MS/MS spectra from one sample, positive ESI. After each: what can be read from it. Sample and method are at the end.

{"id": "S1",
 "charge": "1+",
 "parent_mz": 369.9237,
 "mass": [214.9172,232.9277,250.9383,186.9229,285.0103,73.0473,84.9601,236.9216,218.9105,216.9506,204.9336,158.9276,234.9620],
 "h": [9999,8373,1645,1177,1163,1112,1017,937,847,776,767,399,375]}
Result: Reads as inorganic or metal-containing ion. Estimated probability 0.80. RT 1.1 min.

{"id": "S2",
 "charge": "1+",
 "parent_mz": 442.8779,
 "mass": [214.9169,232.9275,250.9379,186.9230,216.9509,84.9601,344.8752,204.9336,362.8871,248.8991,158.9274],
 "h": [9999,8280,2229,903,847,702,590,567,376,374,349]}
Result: Reads as inorganic or metal-containing ion. Estimated probability 0.80. RT 1.2 min.

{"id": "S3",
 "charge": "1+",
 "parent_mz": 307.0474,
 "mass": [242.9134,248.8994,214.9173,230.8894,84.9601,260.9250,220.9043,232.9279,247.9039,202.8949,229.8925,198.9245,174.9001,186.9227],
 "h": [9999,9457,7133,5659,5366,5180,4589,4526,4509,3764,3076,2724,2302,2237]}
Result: Reads as inorganic or metal-containing ion. Estimated probability 0.80. RT 1.1 min.

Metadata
Organisms in the study include: Bacteria, Fungi
Mass spectrometer: Q Exactive Plus
Study design: Building material coupons (OSB, MDF, gypsum, mold-resistant gypsum) were naturally inoculated at three locations, then wetted or kept dry at high humidity and swabbed over 30 days. Metabolomics, amplicon sequencing and qPCR were used to follow microbial and metabolic succession.
Setting: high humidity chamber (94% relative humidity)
Material: building material coupon swab
Dataset: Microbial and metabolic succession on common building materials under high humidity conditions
